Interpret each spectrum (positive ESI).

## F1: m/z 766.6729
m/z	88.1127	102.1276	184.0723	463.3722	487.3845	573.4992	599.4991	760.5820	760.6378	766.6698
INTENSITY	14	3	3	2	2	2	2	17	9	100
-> Low-mass fragments fit 102.1276 C6H16N+, 88.1127 C5H14N+. Formula: undetermined. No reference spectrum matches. Observed at 549 s.

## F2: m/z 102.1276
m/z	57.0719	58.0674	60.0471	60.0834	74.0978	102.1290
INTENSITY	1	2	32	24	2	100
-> Tentative composition C6H16N+. Observed at 689 s.

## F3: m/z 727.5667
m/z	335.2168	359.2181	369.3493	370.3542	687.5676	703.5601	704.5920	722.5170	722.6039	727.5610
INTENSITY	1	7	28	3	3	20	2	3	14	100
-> Tentative composition C47H76NaO4+. Another ion of the same compound would help confirm this. Observed at 519 s.

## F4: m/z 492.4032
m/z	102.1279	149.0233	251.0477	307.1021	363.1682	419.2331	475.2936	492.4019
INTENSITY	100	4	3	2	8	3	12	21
ann	C6H16N+	C8H5O3+	-	-	-	-	-	precursor
-> Tentative composition C30H54NO4+. This scan alone may not settle the call. Observed at 527 s.

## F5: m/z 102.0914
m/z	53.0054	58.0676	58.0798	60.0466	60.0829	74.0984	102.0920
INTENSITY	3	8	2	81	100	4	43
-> Tentative composition C5H12NO+. Observed at 530 s.

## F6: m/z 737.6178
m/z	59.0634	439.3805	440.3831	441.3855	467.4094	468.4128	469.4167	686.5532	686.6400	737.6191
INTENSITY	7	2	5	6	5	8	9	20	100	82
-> Ion formula C47H81N2O4+; adduct and structure open. Another ion of the same compound would help confirm this. Much of the strong signal is not assigned to this ion. Observed at 547 s.

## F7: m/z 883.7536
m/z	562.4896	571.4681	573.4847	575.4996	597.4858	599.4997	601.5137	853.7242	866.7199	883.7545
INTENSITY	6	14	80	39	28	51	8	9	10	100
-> Tentative composition C56H100NO6+. Observed at 603 s.

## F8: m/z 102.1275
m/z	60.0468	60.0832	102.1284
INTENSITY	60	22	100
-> Tentative composition C6H16N+. Observed at 482 s.

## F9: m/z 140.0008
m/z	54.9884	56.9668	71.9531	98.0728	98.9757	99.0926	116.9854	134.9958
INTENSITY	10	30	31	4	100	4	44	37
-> Likely inorganic or metal-containing ion. Observed at 1078 s.

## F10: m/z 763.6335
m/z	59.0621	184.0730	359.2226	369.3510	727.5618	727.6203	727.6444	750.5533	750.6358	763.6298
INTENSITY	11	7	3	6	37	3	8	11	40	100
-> Tentative composition C49H83N2O4+. Another ion of the same compound would help confirm this. Observed at 529 s.

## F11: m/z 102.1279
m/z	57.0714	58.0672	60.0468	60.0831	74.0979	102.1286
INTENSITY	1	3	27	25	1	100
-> Tentative composition C6H16N+. Observed at 707 s.

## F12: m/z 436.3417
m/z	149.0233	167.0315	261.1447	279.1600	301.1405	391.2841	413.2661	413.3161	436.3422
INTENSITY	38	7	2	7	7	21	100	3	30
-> Ion formula C26H46NO4+; adduct and structure open. This scan alone may not settle the call. Much of the strong signal is not assigned to this ion. Observed at 507 s.

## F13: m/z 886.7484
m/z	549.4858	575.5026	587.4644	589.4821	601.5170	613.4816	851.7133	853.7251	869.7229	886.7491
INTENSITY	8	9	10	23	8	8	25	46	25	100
ann	C35H65O4+	C37H67O4+	C37H63O5+	C37H65O5+	C39H69O4+	C39H65O5+	C55H95O6+ (loss of H2O + NH3)	-	C55H97O7+ (loss of NH3)	precursor
-> Ion formula C55H100NO7+; adduct and structure open. Class: Glycerolipids. Observed at 549 s.

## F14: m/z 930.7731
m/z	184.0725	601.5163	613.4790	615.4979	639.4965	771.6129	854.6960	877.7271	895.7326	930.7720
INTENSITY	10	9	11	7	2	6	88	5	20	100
ann	C9H12O4+•	C39H69O4+	C39H65O5+	C39H67O5+	-	C48H83O7+	C54H94O7+•	C57H97O6+ (loss of 2 H2O + NH3)	-	precursor
-> Likely formula C57H100O8 ([M+NH4]+, ion C57H104NO8+). Class: Glycerolipids. This scan alone may not settle the call. Observed at 519 s.

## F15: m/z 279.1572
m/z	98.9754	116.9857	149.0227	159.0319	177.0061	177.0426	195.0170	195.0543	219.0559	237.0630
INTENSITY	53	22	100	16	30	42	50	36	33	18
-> Likely formula C16H22O4 ([M+H]+, ion C16H23O4+). Much of the strong signal is not assigned to this ion. Observed at 699 s.

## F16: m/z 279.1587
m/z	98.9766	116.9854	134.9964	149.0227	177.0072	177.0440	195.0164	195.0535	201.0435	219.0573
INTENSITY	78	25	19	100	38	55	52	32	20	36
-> Likely formula C16H22O4 ([M+H]+, ion C16H23O4+). Much of the strong signal is not assigned to this ion. Observed at 538 s.

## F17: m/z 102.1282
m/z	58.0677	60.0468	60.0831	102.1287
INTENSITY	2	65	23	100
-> Tentative composition C6H16N+. Observed at 472 s.

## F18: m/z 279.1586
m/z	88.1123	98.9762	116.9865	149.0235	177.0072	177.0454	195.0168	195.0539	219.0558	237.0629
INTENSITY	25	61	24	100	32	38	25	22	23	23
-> Likely formula C16H22O4 ([M+H]+, ion C16H23O4+). Much of the strong signal is not assigned to this ion. Observed at 676 s.

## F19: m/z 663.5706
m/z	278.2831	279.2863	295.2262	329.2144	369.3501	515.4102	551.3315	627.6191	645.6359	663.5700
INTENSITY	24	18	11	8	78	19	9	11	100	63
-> Tentative composition C45H75O3+. This scan alone may not settle the call. Observed at 518 s.

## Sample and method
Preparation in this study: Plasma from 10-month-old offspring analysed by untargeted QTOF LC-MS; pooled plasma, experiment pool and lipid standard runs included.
Run type: pooled QC
Project: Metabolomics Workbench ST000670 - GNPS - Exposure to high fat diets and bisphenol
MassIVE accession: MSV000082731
